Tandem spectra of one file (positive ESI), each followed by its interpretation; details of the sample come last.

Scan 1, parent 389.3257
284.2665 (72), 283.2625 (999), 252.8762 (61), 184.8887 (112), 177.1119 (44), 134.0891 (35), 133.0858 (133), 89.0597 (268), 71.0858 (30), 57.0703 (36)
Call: Tentatively 2-[2-(2-hydroxyethoxy)ethoxy]ethyl hexadecanoate, CCCCCCCCCCCCCCCC(=O)OCCOCCOCCO or a related isomer (C22H44O5, [M+H]+). Likely class: Fatty Acyls. (p = 0.53). Elutes at 484 s.
Candidates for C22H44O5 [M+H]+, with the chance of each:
  2-[2-(2-hydroxyethoxy)ethoxy]ethyl hexadecanoate, CCCCCCCCCCCCCCCC(=O)OCCOCCOCCO: 53%
  none of these: 47%
Fragment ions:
  m/z 283.2625 C18H35O2+

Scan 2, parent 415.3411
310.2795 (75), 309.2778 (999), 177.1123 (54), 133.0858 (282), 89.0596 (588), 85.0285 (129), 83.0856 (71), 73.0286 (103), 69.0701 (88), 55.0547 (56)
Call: Tentatively 2-[2-(2-hydroxyethoxy)ethoxy]ethyl (Z)-octadec-9-enoate, CCCCCCCCC=CCCCCCCCC(=O)OCCOCCOCCO or a related isomer (C24H46O5, [M+H]+). Likely class: Fatty Acyls. (p = 0.57). Elutes at 490 s.
Candidates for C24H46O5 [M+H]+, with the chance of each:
  2-[2-(2-hydroxyethoxy)ethoxy]ethyl (Z)-octadec-9-enoate, CCCCCCCCC=CCCCCCCCC(=O)OCCOCCOCCO: 57%
  none of these: 43%
Fragment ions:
  m/z 309.2778 C20H37O2+
  m/z 85.0285 C4H5O2+
  m/z 83.0856 C6H11+
  m/z 73.0286 C3H5O2+
  m/z 69.0701 C5H9+
  m/z 55.0547 C4H7+

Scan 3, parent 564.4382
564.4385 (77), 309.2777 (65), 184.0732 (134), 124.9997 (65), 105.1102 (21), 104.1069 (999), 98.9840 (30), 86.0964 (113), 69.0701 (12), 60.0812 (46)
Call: C30H63NO6P+; most likely C30H62NO6P as [M+H]+. No structure assigned. (p = 0.94). Elutes at 481 s.
Fragment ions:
  m/z 564.4385 precursor
  m/z 309.2777 C20H37O2+
  m/z 184.0732 C5H15NO4P+
  m/z 124.9997 C2H6O4P+
  m/z 104.1069 C5H14NO+
  m/z 86.0964 C5H12N+
  m/z 60.0812 C3H10N+

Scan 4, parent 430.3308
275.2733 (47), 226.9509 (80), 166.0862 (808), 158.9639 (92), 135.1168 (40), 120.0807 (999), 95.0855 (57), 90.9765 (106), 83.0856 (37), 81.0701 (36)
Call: Tentatively the lipid FA 18:1 amide of phenylalanine (C27H43NO3, [M+H]+). (p = 0.52). Elutes at 484 s.
Fragment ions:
  m/z 275.2733 C20H35+
  m/z 166.0862 C9H12NO2+
  m/z 120.0807 C8H10N+
  m/z 95.0855 C7H11+

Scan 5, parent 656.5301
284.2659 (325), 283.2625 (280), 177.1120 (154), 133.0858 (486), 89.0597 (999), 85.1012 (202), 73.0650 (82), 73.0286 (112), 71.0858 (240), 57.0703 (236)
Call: Tentatively CCCCCCCCCCCCCCCCOCCOCCOCCOCCOCCOCCOCCOCCOCCO or a related isomer (C34H70O10, [M+NH4]+). Likely class: Organooxygen compounds. (p = 0.51). Elutes at 494 s.
Candidates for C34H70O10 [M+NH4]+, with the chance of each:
  CCCCCCCCCCCCCCCCOCCOCCOCCOCCOCCOCCOCCOCCOCCO: 36%
  none of these: 64%
Fragment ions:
  m/z 283.2625 C18H35O2+
  m/z 85.1012 C6H13+
  m/z 73.0650 C4H9O+
  m/z 73.0286 C3H5O2+
  m/z 71.0858 C5H11+
  m/z 57.0703 C4H9+

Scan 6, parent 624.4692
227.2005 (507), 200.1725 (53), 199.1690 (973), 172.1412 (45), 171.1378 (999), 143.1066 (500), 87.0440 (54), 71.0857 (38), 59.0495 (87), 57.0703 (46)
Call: [M+NH4]+ of C32H62O10; best candidate, uncertain: CCCCCCCCCC(=O)OCCOCCOCCOCCOCCOCCOCCOC(=O)CCCCCCC. Likely class: Fatty Acyls. (p = 0.53). Elutes at 486 s.
Candidates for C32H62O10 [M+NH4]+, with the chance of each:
  CCCCCCCCCC(=O)OCCOCCOCCOCCOCCOCCOCCOC(=O)CCCCCCC: 53%
  CCCCCCCCCC(=O)OCCOCCOCCOCCOCCOCCOCCOC(=O)C(CC)CCCC: 15%
  none of these: 32%
Fragment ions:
  m/z 227.2005 C14H27O2+
  m/z 199.1690 C12H23O2+
  m/z 171.1378 C10H19O2+
  m/z 143.1066 C8H15O2+
  m/z 87.0440 C4H7O2+
  m/z 59.0495 C3H7O+
  m/z 57.0703 C4H9+

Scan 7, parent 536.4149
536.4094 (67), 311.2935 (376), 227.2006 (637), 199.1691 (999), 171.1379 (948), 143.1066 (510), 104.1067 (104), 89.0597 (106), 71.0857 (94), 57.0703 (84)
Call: Tentatively CCCCCCCCCC(=O)OCCOCCOCCOCCOCCOC(=O)CCCCCCC or a related isomer (C28H54O8, [M+NH4]+). (p = 0.52). Elutes at 494 s.
Candidates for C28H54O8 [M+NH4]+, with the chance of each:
  CCCCCCCCCC(=O)OCCOCCOCCOCCOCCOC(=O)CCCCCCC: 36%
  CCCCCCCCCCCC(=O)OCCOCCOCCOCCOCCOC(=O)CCCCC: 16%
  CCCCCCCCCC(=O)OCCOCCOCCOCCOCCOC(=O)C(CC)CCCC: 4%
  none of these: 44%
Fragment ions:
  m/z 536.4094 precursor
  m/z 311.2935 C20H39O2+
  m/z 227.2006 C14H27O2+
  m/z 199.1691 C12H23O2+
  m/z 171.1379 C10H19O2+
  m/z 143.1066 C8H15O2+
  m/z 71.0857 C5H11+
  m/z 57.0703 C4H9+

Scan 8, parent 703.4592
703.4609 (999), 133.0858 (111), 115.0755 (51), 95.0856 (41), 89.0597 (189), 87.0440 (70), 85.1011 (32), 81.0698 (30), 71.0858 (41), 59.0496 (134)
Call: C35H68NaO12+; most likely C35H68O12 as [M+Na]+. No structure assigned. This ion alone may not settle the call. (p = 0.84). Elutes at 494 s.
Fragment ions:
  m/z 703.4609 precursor
  m/z 115.0755 C6H11O2+
  m/z 95.0856 C7H11+
  m/z 89.0597 C4H9O2+
  m/z 87.0440 C4H7O2+
  m/z 85.1011 C6H13+
  m/z 81.0698 C6H9+
  m/z 71.0858 C5H11+
  m/z 59.0496 C3H7O+

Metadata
Organism or sample type: Homo sapiens
Mass spectrometer: Q Exactive
Study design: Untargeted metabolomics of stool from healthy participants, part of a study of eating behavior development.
Method: C18 RP-UHPLC, Q Exactive, positive mode
Material: stool
Clinical group: healthy
Extract: ethanol-water (9:1)
Dataset: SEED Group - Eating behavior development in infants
Keywords: Metabolomics
Repository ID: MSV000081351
